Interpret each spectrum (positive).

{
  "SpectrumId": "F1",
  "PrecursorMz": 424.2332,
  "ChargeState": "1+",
  "ms2": {"83.049": [10, "C5H7O+"], "95.085": [11, "C7H11+"], "97.065": [9, "C6H9O+"], "107.086": [11, "C8H11+"], "133.101": [20, "C10H13+"], "143.086": [10, "C11H11+"], "149.097": [10, "C10H13O+"], "157.101": [11, "C12H13+"], "173.097": [11, "C12H13O+"], "255.137": 18, "269.154": 12, "281.153": [10, "C19H21O2+"], "283.134": 9, "283.168": [11, "C19H23O2+"], "297.148": [25, "C19H21O3+"], "297.184": [22, "C20H25O2+"], "299.164": [12, "C19H23O3+"], "301.143": 12, "315.160": [25, "C19H23O4+"], "325.143": [30, "C20H21O4+ (loss of C2H13NO3)"], "325.180": [32, "C21H25O3+ (loss of CH9NO4)"], "329.138": [11, "C19H21O5+ (loss of C3H13NO2)"], "329.173": 15, "343.154": [54, "C20H23O5+ (loss of C2H11NO2)"], "343.188": 49, "347.150": [11, "C19H23O6+ (loss of C3H11NO)"], "353.174": [26, "C22H25O4+ (loss of H9NO3)"], "361.164": [35, "C20H25O6+ (loss of C2H9NO)"], "371.145": 42, "371.188": 59, "389.113": 11, "389.153": 100, "389.197": [68, "C22H29O6+ (loss of H2O + NH3)"], "406.190": 10, "407.167": 93, "407.210": 31}
}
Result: Ion C22H34NO7+, likely [M+NH4]+ of C22H30O7; structure open. Observed at 5.8 min.

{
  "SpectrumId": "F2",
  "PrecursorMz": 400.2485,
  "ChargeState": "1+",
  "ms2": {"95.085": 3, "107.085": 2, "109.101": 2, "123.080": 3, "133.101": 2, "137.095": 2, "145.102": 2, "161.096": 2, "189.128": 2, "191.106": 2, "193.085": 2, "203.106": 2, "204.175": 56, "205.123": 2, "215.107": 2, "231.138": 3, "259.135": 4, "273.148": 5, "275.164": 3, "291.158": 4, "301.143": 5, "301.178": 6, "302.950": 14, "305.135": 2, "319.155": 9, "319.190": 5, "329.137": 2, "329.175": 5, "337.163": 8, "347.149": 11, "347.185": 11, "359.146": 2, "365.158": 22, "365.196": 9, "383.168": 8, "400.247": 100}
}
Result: Best ion formula, uncertain: C24H34NO4+. Observed at 6.2 min.

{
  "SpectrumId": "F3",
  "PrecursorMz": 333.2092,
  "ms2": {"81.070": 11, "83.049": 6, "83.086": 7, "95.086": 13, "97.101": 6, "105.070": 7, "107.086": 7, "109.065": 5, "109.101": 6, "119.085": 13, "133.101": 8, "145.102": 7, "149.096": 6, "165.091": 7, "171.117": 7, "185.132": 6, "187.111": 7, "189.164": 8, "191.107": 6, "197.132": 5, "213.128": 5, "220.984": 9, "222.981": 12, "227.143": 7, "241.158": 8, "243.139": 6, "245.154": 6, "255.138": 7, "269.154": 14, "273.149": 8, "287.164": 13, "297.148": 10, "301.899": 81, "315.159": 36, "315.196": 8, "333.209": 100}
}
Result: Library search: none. No confident formula. Low-mass fragments fit 171.117 C13H15+, 145.102 C11H13+, 133.101 C10H13+, 119.085 C9H11+, 109.101 C8H13+, 109.065 C7H9O+, 107.086 C8H11+, 105.070 C8H9+, 97.101 C7H13+, 95.086 C7H11+, 83.086 C6H11+, 83.049 C5H7O+, 81.070 C6H9+. Observed at 6.2 min.

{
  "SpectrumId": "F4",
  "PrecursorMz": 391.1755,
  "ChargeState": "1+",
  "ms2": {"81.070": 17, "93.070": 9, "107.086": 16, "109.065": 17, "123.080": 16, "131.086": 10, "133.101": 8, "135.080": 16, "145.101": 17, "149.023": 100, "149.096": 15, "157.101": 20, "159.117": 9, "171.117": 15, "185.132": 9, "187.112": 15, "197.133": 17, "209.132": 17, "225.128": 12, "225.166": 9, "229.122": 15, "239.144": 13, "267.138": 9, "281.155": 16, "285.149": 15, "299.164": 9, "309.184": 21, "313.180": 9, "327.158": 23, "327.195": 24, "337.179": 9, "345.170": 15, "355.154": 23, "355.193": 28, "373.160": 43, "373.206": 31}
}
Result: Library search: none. No confident formula. Neutral losses: 2 H2O to 355.154, CH2O2 to 345.170, CH2O2 + H2O to 327.158, C6H10O5 to 229.122. Low-mass fragments fit 171.117 C13H15+, 159.117 C12H15+, 157.101 C12H13+, 149.096 C10H13O+, 145.101 C11H13+, 135.080 C9H11O+, 133.101 C10H13+, 131.086 C10H11+, 123.080 C8H11O+, 109.065 C7H9O+, 107.086 C8H11+, 93.070 C7H9+, 81.070 C6H9+. Observed at 6.1 min.

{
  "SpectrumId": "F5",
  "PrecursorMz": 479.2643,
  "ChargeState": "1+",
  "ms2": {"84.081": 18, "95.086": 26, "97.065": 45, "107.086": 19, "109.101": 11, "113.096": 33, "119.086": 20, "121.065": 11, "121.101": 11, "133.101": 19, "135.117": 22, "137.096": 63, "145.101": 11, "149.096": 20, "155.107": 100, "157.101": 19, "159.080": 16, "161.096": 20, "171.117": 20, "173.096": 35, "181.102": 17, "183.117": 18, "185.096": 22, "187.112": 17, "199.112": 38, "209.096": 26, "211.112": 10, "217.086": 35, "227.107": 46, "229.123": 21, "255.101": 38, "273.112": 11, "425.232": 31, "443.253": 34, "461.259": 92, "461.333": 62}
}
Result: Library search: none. No confident formula. Neutral losses: 3 H2O to 425.232. Low-mass fragments fit 171.117 C13H15+, 161.096 C11H13O+, 159.080 C11H11O+, 157.101 C12H13+, 155.107 C9H15O2+, 149.096 C10H13O+, 145.101 C11H13+, 137.096 C9H13O+, 135.117 C10H15+, 133.101 C10H13+, 121.101 C9H13+, 121.065 C8H9O+, 119.086 C9H11+, 113.096 C7H13O+, 109.101 C8H13+, 107.086 C8H11+, 97.065 C6H9O+, 95.086 C7H11+, 84.081 C5H10N+. Possible markers: 84.081 (lysine or pipecolate immonium). Observed at 6.0 min.

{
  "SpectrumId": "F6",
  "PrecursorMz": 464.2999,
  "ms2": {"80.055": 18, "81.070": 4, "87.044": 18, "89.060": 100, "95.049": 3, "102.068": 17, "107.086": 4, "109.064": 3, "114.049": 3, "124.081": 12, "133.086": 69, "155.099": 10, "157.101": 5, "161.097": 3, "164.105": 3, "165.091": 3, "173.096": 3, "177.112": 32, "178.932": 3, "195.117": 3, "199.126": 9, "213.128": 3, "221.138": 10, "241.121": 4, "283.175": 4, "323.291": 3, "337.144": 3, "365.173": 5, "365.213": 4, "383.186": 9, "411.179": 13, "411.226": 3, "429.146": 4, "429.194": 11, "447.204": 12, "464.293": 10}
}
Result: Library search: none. Candidate ion formulas, none certain: C26H42NO6+ 0.12. Low-mass fragments fit 157.101 C12H13+, 133.086 C6H13O3+, 89.060 C4H9O2+, 87.044 C4H7O2+. Possible markers: 133.086 (polyethylene glycol unit), 89.060 (polyethylene glycol unit). Observed at 6.1 min.

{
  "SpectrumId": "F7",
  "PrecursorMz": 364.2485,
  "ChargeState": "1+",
  "ms2": {"85.065": [3, "C5H9O+"], "100.076": [13, "C5H10NO+"], "105.070": [13, "C8H9+"], "109.065": [4, "C7H9O+"], "119.086": [3, "C9H11+"], "123.080": [4, "C8H11O+"], "133.101": [3, "C10H13+"], "140.143": [8, "C9H18N+"], "145.102": [4, "C11H13+"], "162.091": [3, "C10H12NO+"], "171.117": [26, "C13H15+"], "179.107": [3, "C11H15O2+"], "189.127": [6, "C13H17O+"], "190.123": [37, "C12H16NO+"], "208.133": [8, "C12H18NO2+"], "211.149": 4, "229.159": [4, "C16H21O+"], "239.143": 3, "254.118": 3, "255.138": 4, "283.133": 3, "283.170": [4, "C19H23O2+ (loss of C2H11NO2)"], "301.143": 7, "301.180": [3, "C19H25O3+ (loss of C2H9NO)"], "311.128": 3, "311.164": 6, "318.174": 3, "328.159": 3, "329.138": 9, "329.176": 10, "346.167": 7, "346.203": 3, "346.239": 4, "347.149": 15, "347.187": 12, "364.249": [100, "C21H34NO4+ (precursor)"]}
}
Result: Best ion formula, uncertain: C21H34NO4+. Observed at 6.1 min.

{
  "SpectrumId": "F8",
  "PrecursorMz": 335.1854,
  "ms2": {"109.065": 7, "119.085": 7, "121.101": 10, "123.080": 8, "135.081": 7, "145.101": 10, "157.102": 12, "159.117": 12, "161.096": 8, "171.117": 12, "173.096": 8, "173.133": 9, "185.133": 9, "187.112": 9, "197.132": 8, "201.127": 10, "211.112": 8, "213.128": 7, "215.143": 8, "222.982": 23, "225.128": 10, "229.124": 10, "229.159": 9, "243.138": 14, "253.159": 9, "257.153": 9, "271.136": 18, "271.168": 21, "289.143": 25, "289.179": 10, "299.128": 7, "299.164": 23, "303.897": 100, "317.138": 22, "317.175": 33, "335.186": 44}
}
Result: Composition C19H27O5+; not identified further. This scan alone may not settle the call. Observed at 6.2 min.

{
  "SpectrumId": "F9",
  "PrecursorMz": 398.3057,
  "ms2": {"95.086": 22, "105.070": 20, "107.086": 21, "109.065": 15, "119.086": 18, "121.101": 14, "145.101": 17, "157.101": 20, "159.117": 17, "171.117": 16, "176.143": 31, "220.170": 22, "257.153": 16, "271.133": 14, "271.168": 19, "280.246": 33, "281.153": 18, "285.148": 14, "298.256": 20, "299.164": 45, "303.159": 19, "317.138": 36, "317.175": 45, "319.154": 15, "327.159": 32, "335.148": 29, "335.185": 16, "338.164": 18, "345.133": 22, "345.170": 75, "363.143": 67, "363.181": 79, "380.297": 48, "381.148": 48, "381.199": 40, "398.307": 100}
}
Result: Best ion formula, uncertain: C26H40NO2+. This ion alone may not settle the call. Much of the strong signal is not assigned to this ion. Observed at 6.1 min.

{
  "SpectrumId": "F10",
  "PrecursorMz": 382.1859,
  "ms2": {"157.101": [12, "C12H13+"], "171.117": [18, "C13H15+"], "175.111": [16, "C12H15O+"], "185.133": [17, "C14H17+"], "187.112": [15, "C13H15O+"], "197.133": [22, "C15H17+"], "201.127": [14, "C14H17O+"], "203.107": [14, "C13H15O2+"], "211.148": [17, "C16H19+"], "213.127": [39, "C15H17O+"], "215.107": [14, "C14H15O2+"], "217.122": [14, "C14H17O2+"], "237.164": [17, "C18H21+"], "239.143": [15, "C17H19O+"], "239.179": [16, "C18H23+"], "241.123": [14, "C16H17O2+"], "255.137": 19, "255.174": [36, "C18H23O+"], "257.154": [18, "C17H21O2+"], "257.190": [16, "C18H25O+"], "273.148": [17, "C17H21O3+"], "283.133": [22, "C18H19O3+ (loss of CH9NO4)"], "283.169": 69, "301.143": [49, "C18H21O4+ (loss of CH7NO3)"], "301.179": 95, "305.137": [22, "C17H21O5+ (loss of C2H7NO2)"], "311.164": 29, "319.153": [44, "C18H23O5+ (loss of CH5NO2)"], "319.190": 17, "329.138": [43, "C19H21O5+ (loss of 2 H2O + NH3)"], "329.175": 62, "347.148": [96, "C19H23O6+ (loss of H2O + NH3)"], "347.186": 100, "365.159": [97, "C19H25O7+ (loss of NH3)"], "365.197": 30, "382.187": [22, "C19H28NO7+ (precursor)"]}
}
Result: Ion C19H28NO7+, likely [M+NH4]+ of C19H24O7; structure open. Observed at 6.1 min.

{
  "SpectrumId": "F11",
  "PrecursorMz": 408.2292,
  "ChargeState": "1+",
  "ms2": {"81.070": 2, "91.054": 4, "93.070": 1, "97.065": 1, "105.070": 2, "107.086": 1, "109.065": 1, "119.086": 4, "131.085": 1, "145.101": 2, "157.101": 2, "159.117": 2, "169.101": 1, "171.117": 2, "197.132": 2, "209.133": 1, "267.137": 2, "281.154": 2, "283.168": 1, "285.149": 1, "299.164": 3, "309.148": 3, "309.183": 2, "327.159": 6, "327.195": 3, "331.153": 1, "345.169": 5, "354.242": [8, "C23H32NO2+ (loss of H3ClO)"], "355.154": 5, "355.191": 4, "373.126": 2, "373.164": 12, "373.203": 4, "390.220": [100, "C23H33ClNO2+ (loss of H2O)"], "391.143": 1, "391.176": 12}
}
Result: Ion C23H35ClNO3+, likely [M+H]+ of C23H34ClNO3; structure open. This scan alone may not settle the call. Observed at 6.1 min.
Ranked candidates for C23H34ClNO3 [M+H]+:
  Pinnarine, CC1=CCC2CCCC3(CCCC3C(C)C=CC(O)C=C(Cl)CCOC1=O)N2 0.09
  CC1C=CC(O)C=C(Cl)CCOC(=O)C2CCC3CCCC4(CCCC14)N3C2 0.04
  not listed 0.87

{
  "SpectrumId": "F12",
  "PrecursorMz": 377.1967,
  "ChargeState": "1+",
  "ms2": {"93.070": [12, "C7H9+"], "119.085": [22, "C9H11+"], "145.101": [20, "C11H13+"], "149.096": [12, "C10H13O+"], "157.101": [21, "C12H13+"], "159.117": [29, "C12H15+"], "171.117": [31, "C13H15+"], "173.096": [12, "C12H13O+"], "177.091": [20, "C11H13O2+"], "187.112": [21, "C13H15O+"], "197.133": [22, "C15H17+"], "199.112": [12, "C14H15O+"], "201.127": [22, "C14H17O+"], "209.133": [12, "C16H17+"], "211.112": [19, "C15H15O+"], "211.149": [11, "C16H19+"], "225.129": 19, "227.144": [24, "C16H19O+"], "253.123": 12, "253.159": [23, "C18H21O+"], "255.137": [12, "C17H19O2+"], "285.148": [24, "C18H21O3+ (loss of C3H8O3)"], "295.132": 24, "295.169": [20, "C20H23O2+ (loss of CH6O4)"], "299.129": 12, "299.165": [20, "C19H23O3+ (loss of C2H6O3)"], "313.143": [43, "C19H21O4+ (loss of C2H8O2)"], "313.180": [34, "C20H25O3+ (loss of CH2O2 + H2O)"], "315.158": 19, "331.155": [24, "C19H23O5+ (loss of C2H6O)"], "331.192": 21, "341.138": 24, "341.176": 35, "359.147": 61, "359.187": 64, "377.197": [100, "C21H29O6+ (precursor)"]}
}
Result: Ion C21H29O6+, likely [M+H]+ of C21H28O6; structure open. Observed at 6.0 min.

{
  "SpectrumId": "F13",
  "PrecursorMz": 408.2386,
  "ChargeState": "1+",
  "ms2": {"83.049": [15, "C5H7O+"], "107.085": [18, "C8H11+"], "125.096": [22, "C8H13O+"], "143.086": [21, "C11H11+"], "169.101": [10, "C13H13+"], "171.117": [20, "C13H15+"], "183.116": [31, "C14H15+"], "209.133": [66, "C16H17+"], "211.112": [21, "C15H15O+"], "213.128": [30, "C15H17O+"], "215.107": [17, "C14H15O2+"], "255.138": 39, "267.174": [18, "C19H23O+"], "273.148": [20, "C17H21O3+"], "275.127": [19, "C16H19O4+"], "281.151": 14, "285.149": 18, "285.185": [20, "C19H25O2+"], "295.169": [33, "C20H23O2+"], "297.148": [43, "C19H21O3+"], "299.163": [10, "C19H23O3+"], "309.148": [21, "C20H21O3+ (loss of C2H13NO3)"], "309.185": [18, "C21H25O2+ (loss of CH9NO4)"], "327.159": [53, "C20H23O4+ (loss of C2H11NO2)"], "327.196": [19, "C21H27O3+ (loss of CH7NO3)"], "329.175": [17, "C20H25O4+ (loss of C2H9NO2)"], "337.179": [24, "C22H25O3+ (loss of H9NO3)"], "345.133": 13, "345.170": [35, "C20H25O5+ (loss of C2H9NO)"], "355.154": 50, "355.192": 59, "373.127": 15, "373.165": 100, "373.203": 23, "391.136": 25, "391.177": 97}
}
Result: Ion C22H34NO6+, likely [M+NH4]+ of C22H30O6; structure open. Observed at 5.9 min.

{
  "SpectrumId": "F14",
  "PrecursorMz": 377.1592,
  "ms2": {"95.049": [4, "C6H7O+"], "95.086": [5, "C7H11+"], "105.070": [4, "C8H9+"], "107.086": [4, "C8H11+"], "109.065": [4, "C7H9O+"], "119.086": [4, "C9H11+"], "121.101": [4, "C9H13+"], "123.080": [4, "C8H11O+"], "133.102": [5, "C10H13+"], "145.101": [5, "C11H13+"], "157.101": [6, "C12H13+"], "161.096": [4, "C11H13O+"], "171.117": [6, "C13H15+"], "177.091": [2, "C11H13O2+"], "183.117": [4, "C14H15+"], "187.112": [5, "C13H15O+"], "199.112": [2, "C14H15O+"], "213.127": [4, "C15H17O+"], "215.107": [2, "C14H15O2+"], "239.143": [4, "C17H19O+"], "267.139": [5, "C18H19O2+"], "269.154": [4, "C18H21O2+"], "271.133": [2, "C17H19O3+"], "285.149": [4, "C18H21O3+ (loss of C2H4O4)"], "295.170": 5, "313.143": [8, "C19H21O4+ (loss of CH2O2 + H2O)"], "313.180": 7, "315.157": 4, "323.164": 4, "331.153": [6, "C19H23O5+ (loss of CH2O2)"], "331.191": 4, "341.140": 3, "341.175": 8, "359.148": 12, "359.187": 12, "377.158": [100, "C20H25O7+ (precursor)"]}
}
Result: Ion C20H25O7+, likely [M+H]+ of C20H24O7; structure open. Observed at 6.0 min.

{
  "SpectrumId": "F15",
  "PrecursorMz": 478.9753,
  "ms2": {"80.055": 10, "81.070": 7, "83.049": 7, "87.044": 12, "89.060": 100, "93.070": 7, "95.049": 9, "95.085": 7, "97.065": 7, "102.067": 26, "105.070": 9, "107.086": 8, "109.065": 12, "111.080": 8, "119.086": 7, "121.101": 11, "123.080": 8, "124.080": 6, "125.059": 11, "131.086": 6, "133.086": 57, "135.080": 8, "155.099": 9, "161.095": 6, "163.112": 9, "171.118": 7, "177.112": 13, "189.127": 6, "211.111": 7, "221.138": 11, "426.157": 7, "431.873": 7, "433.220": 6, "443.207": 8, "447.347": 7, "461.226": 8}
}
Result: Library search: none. No confident formula. Low-mass fragments fit 135.080 C9H11O+, 133.086 C6H13O3+, 131.086 C10H11+, 123.080 C8H11O+, 121.101 C9H13+, 119.086 C9H11+, 111.080 C7H11O+, 109.065 C7H9O+, 107.086 C8H11+, 105.070 C8H9+, 97.065 C6H9O+, 95.085 C7H11+, 95.049 C6H7O+, 93.070 C7H9+, 89.060 C4H9O2+, 87.044 C4H7O2+, 83.049 C5H7O+, 81.070 C6H9+. Possible markers: 133.086 (polyethylene glycol unit), 89.060 (polyethylene glycol unit). Observed at 6.1 min.

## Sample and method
Source given for the study: environmental samples
MS platform: Q Exactive
Study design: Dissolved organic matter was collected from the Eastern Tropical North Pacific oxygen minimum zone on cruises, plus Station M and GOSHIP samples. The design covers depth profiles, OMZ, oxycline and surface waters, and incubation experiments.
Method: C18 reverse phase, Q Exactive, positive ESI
Extract: solid phase extraction (PPL), methanol
Material: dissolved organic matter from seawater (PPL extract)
Study: Lab ETNP 2017 and 2018
